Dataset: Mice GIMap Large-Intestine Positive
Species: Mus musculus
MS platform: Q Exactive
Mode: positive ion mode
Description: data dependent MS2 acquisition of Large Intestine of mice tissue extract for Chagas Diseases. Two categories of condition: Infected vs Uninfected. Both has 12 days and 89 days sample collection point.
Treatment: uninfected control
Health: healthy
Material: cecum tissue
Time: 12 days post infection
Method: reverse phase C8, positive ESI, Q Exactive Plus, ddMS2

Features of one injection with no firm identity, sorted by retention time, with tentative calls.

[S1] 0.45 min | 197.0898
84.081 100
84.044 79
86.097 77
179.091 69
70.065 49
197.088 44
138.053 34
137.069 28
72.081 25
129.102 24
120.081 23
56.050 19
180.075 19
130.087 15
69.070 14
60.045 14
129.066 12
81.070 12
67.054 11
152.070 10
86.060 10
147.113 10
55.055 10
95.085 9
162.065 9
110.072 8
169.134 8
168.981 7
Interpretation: Mass differences fit C2H4O2 to 137.069. Low-mass fragments fit 130.087 C6H12NO2+, 129.102 C6H13N2O+, 129.066 C5H9N2O2+, 86.097 C5H12N+, 86.060 C4H8NO+, 84.081 C5H10N+, 84.044 C4H6NO+, 72.081 C4H10N+, 70.065 C4H8N+, 69.070 C5H9+, 67.054 C5H7+, 60.045 C2H6NO+, 56.050 C3H6N+, 55.055 C4H7+. Possible markers: 86.097 (leucine or isoleucine immonium), 84.081 (lysine or pipecolate immonium), 84.044 (glutamate or glutamine fragment). No confident formula. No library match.

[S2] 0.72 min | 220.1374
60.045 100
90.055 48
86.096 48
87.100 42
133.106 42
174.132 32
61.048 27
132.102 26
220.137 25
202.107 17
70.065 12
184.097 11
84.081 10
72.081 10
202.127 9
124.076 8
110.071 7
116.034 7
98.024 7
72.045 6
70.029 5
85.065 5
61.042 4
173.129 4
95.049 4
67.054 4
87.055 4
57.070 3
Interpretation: [M+H]+ of C9H18N2O4; a weak lead is Leu-Ser, CC(C)CC(N)C(=O)NC(CO)C(=O)O or something close to it. The selected precursor is its M+1 isotope peak. Estimated probability 0.51.

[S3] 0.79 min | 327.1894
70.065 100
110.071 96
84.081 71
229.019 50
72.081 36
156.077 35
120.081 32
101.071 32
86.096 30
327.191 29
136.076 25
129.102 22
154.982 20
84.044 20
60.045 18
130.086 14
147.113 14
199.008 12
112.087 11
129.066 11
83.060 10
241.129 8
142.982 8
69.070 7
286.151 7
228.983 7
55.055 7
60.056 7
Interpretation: Low-mass fragments fit 147.113 C6H15N2O2+, 130.086 C6H12NO2+, 129.102 C6H13N2O+, 129.066 C5H9N2O2+, 120.081 C8H10N+, 112.087 C5H10N3+, 110.071 C5H8N3+, 101.071 C4H9N2O+, 86.096 C5H12N+, 84.081 C5H10N+, 84.044 C4H6NO+, 83.060 C4H7N2+, 72.081 C4H10N+, 70.065 C4H8N+, 69.070 C5H9+, 60.045 C2H6NO+, 55.055 C4H7+. Possible markers: 120.081 (phenylalanine immonium), 110.071 (histidine immonium), 86.096 (leucine or isoleucine immonium). No confident formula. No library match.
